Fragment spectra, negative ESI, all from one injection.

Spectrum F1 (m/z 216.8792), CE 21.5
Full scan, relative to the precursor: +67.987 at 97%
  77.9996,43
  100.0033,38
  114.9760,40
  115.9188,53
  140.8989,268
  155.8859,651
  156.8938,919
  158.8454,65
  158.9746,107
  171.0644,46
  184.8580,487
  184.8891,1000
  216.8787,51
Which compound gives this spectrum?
Reads as inorganic or metal-containing ion. (p = 0.80). Eluted at 33.5 min.

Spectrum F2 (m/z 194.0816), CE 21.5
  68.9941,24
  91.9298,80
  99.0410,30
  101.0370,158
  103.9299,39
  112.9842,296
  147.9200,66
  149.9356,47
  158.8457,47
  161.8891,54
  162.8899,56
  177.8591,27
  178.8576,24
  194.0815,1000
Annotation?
Reads as inorganic or metal-containing ion. A better scan would help confirm this. (p = 0.78) The spectrum may be mixed. Eluted at 33.5 min.

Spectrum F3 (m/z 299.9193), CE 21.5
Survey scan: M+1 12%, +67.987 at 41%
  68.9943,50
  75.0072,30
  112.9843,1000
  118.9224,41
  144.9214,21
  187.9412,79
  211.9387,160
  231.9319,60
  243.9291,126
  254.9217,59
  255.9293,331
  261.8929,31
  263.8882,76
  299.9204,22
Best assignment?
Reads as inorganic or metal-containing ion. (p = 0.80). Eluted at 33.5 min.

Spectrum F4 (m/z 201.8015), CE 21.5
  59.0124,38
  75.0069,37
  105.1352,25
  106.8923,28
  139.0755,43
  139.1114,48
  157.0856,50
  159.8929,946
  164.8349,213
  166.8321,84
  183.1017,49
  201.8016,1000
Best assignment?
Reads as inorganic or metal-containing ion. (p = 0.80) The spectrum may be mixed. Eluted at 33.5 min.

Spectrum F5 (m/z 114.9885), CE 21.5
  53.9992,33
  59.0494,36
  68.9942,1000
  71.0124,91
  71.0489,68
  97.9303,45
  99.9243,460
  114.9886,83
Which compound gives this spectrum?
Reads as inorganic or metal-containing ion. A better scan would help confirm this. (p = 0.78) The spectrum may be mixed. Eluted at 33.6 min.

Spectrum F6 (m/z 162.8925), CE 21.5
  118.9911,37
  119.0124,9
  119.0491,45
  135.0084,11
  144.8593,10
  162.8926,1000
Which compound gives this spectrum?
Reads as inorganic or metal-containing ion. A better scan would help confirm this. (p = 0.78) The spectrum may be mixed. Eluted at 33.5 min.

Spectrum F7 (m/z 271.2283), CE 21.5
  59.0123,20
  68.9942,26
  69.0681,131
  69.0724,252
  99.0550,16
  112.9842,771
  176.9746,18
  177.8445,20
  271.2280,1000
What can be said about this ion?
Tentative composition C16H31O3-. The spectrum may be mixed. Eluted at 33.6 min.

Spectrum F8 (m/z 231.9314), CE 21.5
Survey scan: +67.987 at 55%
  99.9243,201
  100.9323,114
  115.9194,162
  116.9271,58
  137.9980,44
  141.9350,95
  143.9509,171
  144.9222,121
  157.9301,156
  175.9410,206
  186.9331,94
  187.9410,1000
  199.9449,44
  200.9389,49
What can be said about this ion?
Reads as inorganic or metal-containing ion. (p = 0.80). Eluted at 33.5 min.

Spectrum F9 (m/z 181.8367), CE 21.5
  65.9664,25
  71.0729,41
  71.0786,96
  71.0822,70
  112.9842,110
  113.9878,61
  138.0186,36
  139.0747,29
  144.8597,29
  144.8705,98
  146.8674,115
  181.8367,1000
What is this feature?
Reads as inorganic or metal-containing ion. A better scan would help confirm this. (p = 0.78). Eluted at 33.6 min.

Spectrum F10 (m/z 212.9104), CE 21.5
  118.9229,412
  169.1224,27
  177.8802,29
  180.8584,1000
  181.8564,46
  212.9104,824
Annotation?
Reads as inorganic or metal-containing ion. (p = 0.80) The spectrum may be mixed. Eluted at 33.5 min.

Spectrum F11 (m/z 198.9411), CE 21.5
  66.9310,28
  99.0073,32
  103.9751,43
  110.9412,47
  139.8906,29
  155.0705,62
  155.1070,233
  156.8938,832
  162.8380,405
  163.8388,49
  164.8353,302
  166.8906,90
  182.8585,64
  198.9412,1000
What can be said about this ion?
Reads as inorganic or metal-containing ion. (p = 0.80) The spectrum may be mixed. Eluted at 33.6 min.

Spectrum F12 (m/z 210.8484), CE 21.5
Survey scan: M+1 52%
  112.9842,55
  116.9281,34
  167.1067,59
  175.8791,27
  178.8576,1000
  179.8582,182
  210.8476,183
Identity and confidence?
Reads as inorganic or metal-containing ion. (p = 0.80). Eluted at 33.5 min.

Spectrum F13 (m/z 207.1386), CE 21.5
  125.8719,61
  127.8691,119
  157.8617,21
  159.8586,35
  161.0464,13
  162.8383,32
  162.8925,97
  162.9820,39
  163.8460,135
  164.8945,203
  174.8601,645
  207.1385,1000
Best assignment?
Reads as inorganic or metal-containing ion. (p = 0.80) The spectrum may be mixed. Eluted at 33.6 min.

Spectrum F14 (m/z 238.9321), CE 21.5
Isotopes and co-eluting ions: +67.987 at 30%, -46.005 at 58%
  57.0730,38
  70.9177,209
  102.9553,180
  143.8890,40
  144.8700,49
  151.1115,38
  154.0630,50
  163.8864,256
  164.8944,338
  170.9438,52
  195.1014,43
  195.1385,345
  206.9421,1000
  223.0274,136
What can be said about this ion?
Reads as inorganic or metal-containing ion. (p = 0.80). Eluted at 33.5 min.

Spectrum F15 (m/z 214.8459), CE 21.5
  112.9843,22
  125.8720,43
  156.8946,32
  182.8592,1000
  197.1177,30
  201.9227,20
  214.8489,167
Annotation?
Reads as inorganic or metal-containing ion. A better scan would help confirm this. (p = 0.78) The spectrum may be mixed. Eluted at 33.6 min.

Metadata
Sample origin: Solanum lycopersicum
Mass spectrometer: Thermo Q Exactive Plus Orbitrap
Study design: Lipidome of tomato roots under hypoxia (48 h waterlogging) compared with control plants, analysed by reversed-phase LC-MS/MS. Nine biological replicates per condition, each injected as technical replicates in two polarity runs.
Material: roots
Strain: Moneymaker
Extract: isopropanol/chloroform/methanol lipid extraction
Method: C30 reversed phase, negative mode
Treatment: control (no waterlogging)
Title: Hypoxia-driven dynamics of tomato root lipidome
